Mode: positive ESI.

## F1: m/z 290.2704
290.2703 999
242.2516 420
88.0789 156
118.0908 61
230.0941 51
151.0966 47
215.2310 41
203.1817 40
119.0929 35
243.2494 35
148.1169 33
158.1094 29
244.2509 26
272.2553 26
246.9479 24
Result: Tentative composition C16H36NO3+. A better scan would help confirm this. Eluted at 4.1 min.

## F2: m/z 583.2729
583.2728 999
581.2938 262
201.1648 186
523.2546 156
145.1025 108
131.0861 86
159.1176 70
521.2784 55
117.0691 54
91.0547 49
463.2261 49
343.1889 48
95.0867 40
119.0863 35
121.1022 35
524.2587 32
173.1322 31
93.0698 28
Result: Tentative composition C27H44NaO12+. A better scan would help confirm this. Eluted at 3.9 min.
Assigned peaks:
583.2728: C27H44NaO12+ (precursor)
523.2546: C25H40NaO10+ (loss of C2H4O2)
521.2784: C26H42NaO9+ (loss of CH2O3)
343.1889: C19H28NaO4+
201.1648: C15H21+
159.1176: C12H15+
145.1025: C11H13+
131.0861: C10H11+
121.1022: C9H13+
119.0863: C9H11+
95.0867: C7H11+
93.0698: C7H9+
91.0547: C7H7+

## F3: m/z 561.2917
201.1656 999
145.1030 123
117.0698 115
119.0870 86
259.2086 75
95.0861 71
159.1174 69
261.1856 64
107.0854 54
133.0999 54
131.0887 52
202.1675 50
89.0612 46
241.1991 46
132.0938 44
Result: Tentative composition C27H45O12+. This ion alone may not settle the call. Eluted at 3.9 min.
Assigned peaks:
261.1856: C17H25O2+
259.2086: C18H27O+
201.1656: C15H21+
159.1174: C12H15+
145.1030: C11H13+
119.0870: C9H11+
117.0698: C9H9+
107.0854: C8H11+
95.0861: C7H11+
89.0612: C4H9O2+

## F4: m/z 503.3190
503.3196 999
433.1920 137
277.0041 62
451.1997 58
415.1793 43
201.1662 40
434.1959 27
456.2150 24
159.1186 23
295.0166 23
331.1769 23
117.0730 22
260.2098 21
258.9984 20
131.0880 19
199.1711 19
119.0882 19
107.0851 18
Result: By mass alone: 159.1186 C12H15+. Eluted at 4.0 min.

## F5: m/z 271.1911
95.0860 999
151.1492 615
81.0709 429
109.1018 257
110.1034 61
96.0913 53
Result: Likely formula C15H26O4 ([M+H]+, ion C15H27O4+). Eluted at 4.0 min.
Assigned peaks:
151.1492: C11H19+
109.1018: C8H13+
95.0860: C7H11+
81.0709: C6H9+

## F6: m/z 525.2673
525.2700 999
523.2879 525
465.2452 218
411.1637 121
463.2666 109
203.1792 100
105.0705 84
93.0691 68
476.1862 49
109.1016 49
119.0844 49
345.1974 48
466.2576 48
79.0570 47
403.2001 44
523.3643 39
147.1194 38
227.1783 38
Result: By mass alone: 109.1016 C8H13+, 105.0705 C8H9+. Eluted at 4.0 min.

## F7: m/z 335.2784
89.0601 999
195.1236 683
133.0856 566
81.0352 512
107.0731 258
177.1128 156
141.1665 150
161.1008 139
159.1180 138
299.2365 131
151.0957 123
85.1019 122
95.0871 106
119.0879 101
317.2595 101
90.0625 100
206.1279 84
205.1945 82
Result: Tentative composition C18H39O5+. Eluted at 4.2 min.
Possible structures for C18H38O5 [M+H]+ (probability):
2-[2-[2-(2-decoxyethoxy)ethoxy]ethoxy]ethanol, CCCCCCCCCCOCCOCCOCCOCCO: 0.10
2-[2-[2-(2-decan-2-yloxyethoxy)ethoxy]ethoxy]ethanol, CCCCCCCCC(C)OCCOCCOCCOCCO: 0.06
none of these: 0.84
Assigned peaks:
195.1236: C8H19O5+
159.1180: C12H15+
95.0871: C7H11+
85.1019: C6H13+

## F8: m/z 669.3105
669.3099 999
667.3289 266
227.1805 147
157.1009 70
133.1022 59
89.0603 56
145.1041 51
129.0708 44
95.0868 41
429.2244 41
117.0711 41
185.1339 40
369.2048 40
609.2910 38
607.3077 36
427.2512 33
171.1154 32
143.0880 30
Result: Tentative composition C31H50NaO14+. A better scan would help confirm this. Eluted at 4.0 min.
Assigned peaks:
669.3099: C31H50NaO14+ (precursor)
609.2910: C29H46NaO12+ (loss of C2H4O2)
427.2512: C24H36NaO5+
369.2048: C21H30NaO4+
227.1805: C17H23+
185.1339: C14H17+
133.1022: C10H13+
129.0708: C10H9+
117.0711: C9H9+
95.0868: C7H11+
89.0603: C4H9O2+

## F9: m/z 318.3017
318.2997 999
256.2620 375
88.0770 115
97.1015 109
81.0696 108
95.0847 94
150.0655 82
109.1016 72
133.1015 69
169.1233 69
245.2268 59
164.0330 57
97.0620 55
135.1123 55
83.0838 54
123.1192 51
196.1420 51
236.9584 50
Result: By mass alone: 109.1016 C8H13+, 97.1015 C7H13+, 88.0770 C4H10NO+. Eluted at 4.0 min.

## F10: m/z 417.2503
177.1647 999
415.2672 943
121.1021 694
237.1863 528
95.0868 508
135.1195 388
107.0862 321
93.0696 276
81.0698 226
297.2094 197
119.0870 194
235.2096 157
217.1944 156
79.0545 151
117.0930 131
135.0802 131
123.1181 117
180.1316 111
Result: Likely formula C21H36O8 ([M+H]+, ion C21H37O8+). Eluted at 4.0 min.
Assigned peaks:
297.2094: C17H29O4+
237.1863: C15H25O2+
177.1647: C13H21+
123.1181: C9H15+
121.1021: C9H13+
119.0870: C9H11+
107.0862: C8H11+
95.0868: C7H11+
93.0696: C7H9+
81.0698: C6H9+
79.0545: C6H7+

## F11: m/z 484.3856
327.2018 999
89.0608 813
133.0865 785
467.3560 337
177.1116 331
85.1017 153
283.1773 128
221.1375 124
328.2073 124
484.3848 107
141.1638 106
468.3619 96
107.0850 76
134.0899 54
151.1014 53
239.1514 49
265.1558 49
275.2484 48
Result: [M+NH4]+ of C24H50O8; a weak lead is CCCCCCCCCCOCCOCCOCCOCCOCCOCCOCCO or something close to it. Eluted at 4.2 min.
Possible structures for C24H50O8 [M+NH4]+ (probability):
CCCCCCCCCCOCCOCCOCCOCCOCCOCCOCCO: 0.54
CC(C)CCCCCCCOCCOCCOCCOCCOCCOCCOCCO: 0.06
none of these: 0.40
Assigned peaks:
484.3848: C24H54NO8+ (precursor)
327.2018: C14H31O8+
283.1773: C12H27O7+
239.1514: C10H23O6+
141.1638: C10H21+
133.0865: C6H13O3+
89.0608: C4H9O2+
85.1017: C6H13+

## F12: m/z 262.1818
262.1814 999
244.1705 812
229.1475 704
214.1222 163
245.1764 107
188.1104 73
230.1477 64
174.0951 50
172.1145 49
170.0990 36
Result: Tentative composition C16H24NO2+. A better scan would help confirm this. Eluted at 4.2 min.
Assigned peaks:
262.1814: C16H24NO2+ (precursor)
244.1705: C16H22NO+ (loss of H2O)
229.1475: C15H19NO+•

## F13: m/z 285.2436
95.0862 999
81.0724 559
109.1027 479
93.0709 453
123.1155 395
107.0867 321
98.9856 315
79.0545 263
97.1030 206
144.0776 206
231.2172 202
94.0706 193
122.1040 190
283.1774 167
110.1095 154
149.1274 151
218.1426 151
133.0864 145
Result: Tentative composition C17H33O3+. Eluted at 3.8 min.

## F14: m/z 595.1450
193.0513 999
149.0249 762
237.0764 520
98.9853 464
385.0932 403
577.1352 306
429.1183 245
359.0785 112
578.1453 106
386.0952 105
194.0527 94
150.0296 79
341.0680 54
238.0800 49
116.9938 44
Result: [M+H]+ of C30H26O13; best candidate, uncertain: O=C(O)c1ccc(C(=O)OCCOC(=O)c2ccc(C(=O)OCCOC(=O)c3ccc(C(=O)OCCO)cc3)cc2)cc1. Eluted at 3.8 min.
Possible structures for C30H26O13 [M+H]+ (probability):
O=C(O)c1ccc(C(=O)OCCOC(=O)c2ccc(C(=O)OCCOC(=O)c3ccc(C(=O)OCCO)cc3)cc2)cc1: 0.59
none of these: 0.41
Assigned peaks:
578.1453: C30H26O12+•
577.1352: C30H25O12+ (loss of H2O)
429.1183: C22H21O9+
385.0932: C20H17O8+
359.0785: C18H15O8+
341.0680: C18H13O7+
237.0764: C12H13O5+
193.0513: C10H9O4+
149.0249: C8H5O3+

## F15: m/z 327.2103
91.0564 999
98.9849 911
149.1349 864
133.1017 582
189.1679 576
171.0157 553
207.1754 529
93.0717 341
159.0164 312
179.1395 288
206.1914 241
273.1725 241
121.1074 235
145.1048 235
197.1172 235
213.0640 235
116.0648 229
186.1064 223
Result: By mass alone: 133.1017 C10H13+. Eluted at 3.8 min.

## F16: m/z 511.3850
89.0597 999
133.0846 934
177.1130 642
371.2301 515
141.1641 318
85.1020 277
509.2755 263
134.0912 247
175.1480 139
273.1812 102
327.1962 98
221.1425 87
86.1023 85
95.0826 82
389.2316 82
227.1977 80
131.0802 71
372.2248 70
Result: Tentative composition C26H55O9+. Eluted at 4.2 min.
Possible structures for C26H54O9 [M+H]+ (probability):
CCCCCCCCCCOCCOCCOCCOCCOCCOCCOCCOCCO: 0.38
none of these: 0.62
Assigned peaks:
371.2301: C16H35O9+
177.1130: C8H17O4+
141.1641: C10H21+
89.0597: C4H9O2+
85.1020: C6H13+

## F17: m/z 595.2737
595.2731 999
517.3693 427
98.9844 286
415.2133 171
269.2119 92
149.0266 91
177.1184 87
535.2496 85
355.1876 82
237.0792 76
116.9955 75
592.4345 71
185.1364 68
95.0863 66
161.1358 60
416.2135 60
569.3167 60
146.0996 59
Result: Losses from the precursor: C6H12O6 to 415.2133. By mass alone: 95.0863 C7H11+. Eluted at 3.8 min.

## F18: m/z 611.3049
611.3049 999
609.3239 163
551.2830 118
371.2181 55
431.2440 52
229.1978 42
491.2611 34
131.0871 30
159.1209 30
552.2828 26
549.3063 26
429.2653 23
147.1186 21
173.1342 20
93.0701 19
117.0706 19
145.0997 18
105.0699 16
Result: Losses from the precursor: C6H12O6 to 431.2440. By mass alone: 173.1342 C13H17+, 147.1186 C11H15+, 131.0871 C10H11+, 117.0706 C9H9+, 105.0699 C8H9+, 93.0701 C7H9+. Eluted at 4.2 min.

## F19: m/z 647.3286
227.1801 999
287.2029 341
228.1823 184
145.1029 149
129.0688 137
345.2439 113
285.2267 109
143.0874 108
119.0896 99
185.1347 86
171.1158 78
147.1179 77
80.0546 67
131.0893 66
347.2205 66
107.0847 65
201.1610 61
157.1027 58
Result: By mass alone: 157.1027 C12H13+, 147.1179 C11H15+, 145.1029 C11H13+, 143.0874 C11H11+. Eluted at 4.0 min.

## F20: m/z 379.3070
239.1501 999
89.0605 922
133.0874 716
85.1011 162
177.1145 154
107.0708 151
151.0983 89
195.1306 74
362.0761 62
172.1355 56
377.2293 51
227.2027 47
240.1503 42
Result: Likely formula C20H42O6 ([M+H]+, ion C20H43O6+). Likely class: Organooxygen compounds. Eluted at 4.2 min.
Possible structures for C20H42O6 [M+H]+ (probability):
2-[2-[2-[2-(2-decoxyethoxy)ethoxy]ethoxy]ethoxy]ethanol, CCCCCCCCCCOCCOCCOCCOCCOCCO: 0.30
CCCCCCCCC(C)OCCOCCOCCOCCOCCO: 0.17
CCCCCCC(C)CCOCCOCCOCCOCCOCCO: 0.04
none of these: 0.49
Assigned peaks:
239.1501: C10H23O6+
177.1145: C8H17O4+
151.0983: C6H15O4+
133.0874: C6H13O3+
107.0708: C4H11O3+
89.0605: C4H9O2+
85.1011: C6H13+

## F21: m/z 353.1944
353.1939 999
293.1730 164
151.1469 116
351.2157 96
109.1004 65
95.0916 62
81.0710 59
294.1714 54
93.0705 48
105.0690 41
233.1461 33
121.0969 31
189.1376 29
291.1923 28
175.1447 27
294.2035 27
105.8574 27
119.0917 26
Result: Tentative composition C17H30NaO6+. Eluted at 3.9 min.

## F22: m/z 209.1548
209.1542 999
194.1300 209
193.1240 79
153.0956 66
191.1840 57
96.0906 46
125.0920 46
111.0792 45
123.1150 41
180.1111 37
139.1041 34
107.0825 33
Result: Tentative composition C13H21O2+. A better scan would help confirm this. Eluted at 3.9 min.

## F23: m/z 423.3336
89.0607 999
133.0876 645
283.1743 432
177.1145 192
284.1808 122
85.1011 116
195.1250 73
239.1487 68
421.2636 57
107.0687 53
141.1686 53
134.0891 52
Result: Likely formula C22H46O7 ([M+H]+, ion C22H47O7+). A better scan would help confirm this. Eluted at 4.2 min.
Possible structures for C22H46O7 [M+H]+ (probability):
CCCCCCCCCCOCCOCCOCCOCCOCCOCCO: 0.28
CCCCCCC(CCC)OCCOCCOCCOCCOCCOCCO: 0.04
none of these: 0.68
Assigned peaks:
195.1250: C8H19O5+
177.1145: C8H17O4+
133.0876: C6H13O3+
89.0607: C4H9O2+
85.1011: C6H13+

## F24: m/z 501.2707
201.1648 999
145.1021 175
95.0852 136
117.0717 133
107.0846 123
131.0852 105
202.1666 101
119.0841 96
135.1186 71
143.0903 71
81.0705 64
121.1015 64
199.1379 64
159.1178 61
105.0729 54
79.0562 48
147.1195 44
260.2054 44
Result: Likely formula C25H40O10 ([M+H]+, ion C25H41O10+). Eluted at 3.9 min.
Assigned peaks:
201.1648: C15H21+
159.1178: C12H15+
145.1021: C11H13+
135.1186: C10H15+
121.1015: C9H13+
117.0717: C9H9+
95.0852: C7H11+
81.0705: C6H9+

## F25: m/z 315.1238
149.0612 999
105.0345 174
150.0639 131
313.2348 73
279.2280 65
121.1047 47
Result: [M+H]+ of C18H18O5, probably Diethylene glycol dibenzoate, O=C(OCCOCCOC(=O)c1ccccc1)c1ccccc1. A better scan would help confirm this. Eluted at 4.1 min.
Possible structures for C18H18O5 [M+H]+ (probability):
Diethylene glycol dibenzoate, O=C(OCCOCCOC(=O)c1ccccc1)c1ccccc1: 0.75
none of these: 0.25
Assigned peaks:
149.0612: C9H9O2+
105.0345: C7H5O+ benzoyl

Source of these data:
Source: Homo sapiens
Mass spectrometer: maXis
This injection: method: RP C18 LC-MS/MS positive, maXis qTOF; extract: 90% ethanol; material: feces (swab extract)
Title: AMG 500 antibiotics 09222016
Tags: Fecal, American Gut, antibiotic
Repository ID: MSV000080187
